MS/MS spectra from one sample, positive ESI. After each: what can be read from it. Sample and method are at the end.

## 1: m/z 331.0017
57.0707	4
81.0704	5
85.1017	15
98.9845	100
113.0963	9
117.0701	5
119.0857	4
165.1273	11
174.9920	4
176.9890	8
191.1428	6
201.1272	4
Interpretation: By mass alone: 117.0701 C9H9+, 113.0963 C7H13O+, 85.1017 C6H13+, 81.0704 C6H9+. It comes off at 11.3 min.

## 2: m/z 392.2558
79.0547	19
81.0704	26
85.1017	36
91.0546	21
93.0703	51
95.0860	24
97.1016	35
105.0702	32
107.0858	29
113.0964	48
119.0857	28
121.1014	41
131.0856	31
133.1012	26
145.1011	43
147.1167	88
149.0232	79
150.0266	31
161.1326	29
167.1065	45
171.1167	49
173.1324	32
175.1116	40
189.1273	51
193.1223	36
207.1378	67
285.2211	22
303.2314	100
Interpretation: By mass alone: 173.1324 C13H17+, 161.1326 C12H17+, 149.0232 C8H5O3+, 147.1167 C11H15+, 145.1011 C11H13+, 133.1012 C10H13+, 131.0856 C10H11+, 119.0857 C9H11+, 113.0964 C7H13O+, 107.0858 C8H11+, 105.0702 C8H9+, 97.1016 C7H13+, 95.0860 C7H11+, 93.0703 C7H9+, 91.0546 C7H7+, 85.1017 C6H13+, 81.0704 C6H9+, 79.0547 C6H7+. Commonly read as 149.0232 (phthalate), 91.0546 (benzyl or tropylium), though other structures fit. It comes off at 11.3 min.

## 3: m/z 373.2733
57.0707	17	C4H9+
73.0474	42
80.9484	33
81.0704	20	C6H9+
85.1017	44	C6H13+
91.0579	100
93.0547	17	C3H9O3+
93.0704	12	C7H9+
95.0860	22	C7H11+
113.0964	40	C7H13O+
117.0702	19	C9H9+
129.0700	16	C10H9+
131.0855	23	C10H11+
141.0697	18	C11H9+
143.0855	38	C11H11+
145.1012	15	C11H13+
155.1431	12	C10H19O+
157.1010	11	C12H13+
169.1011	12	C13H13+
183.1168	14	C14H15+
209.1322	22
225.1640	11	C17H21+
245.1538	32	C16H21O2+
285.0095	14
287.0059	58
355.2633	24	C24H35O2+ (loss of H2O)
357.0668	10
373.2728	11	precursor
Interpretation: Ion formula C24H37O3+; adduct and structure open. Confidence 0.98. It comes off at 11.3 min.

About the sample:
Species named by the depositors: Bathymodiolus antarcticus|1684310
Mass spectrometer: Q Exactive
Preparation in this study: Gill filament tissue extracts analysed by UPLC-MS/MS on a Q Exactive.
Study design: Spatial metabolomics of deep-sea mussel gill tissue hosting intracellular symbiotic bacteria. The UPLC-MS/MS assay profiles gill filament extracts from several Bathymodiolus and related mussel species, alongside blanks.
Material: gill filament
Title: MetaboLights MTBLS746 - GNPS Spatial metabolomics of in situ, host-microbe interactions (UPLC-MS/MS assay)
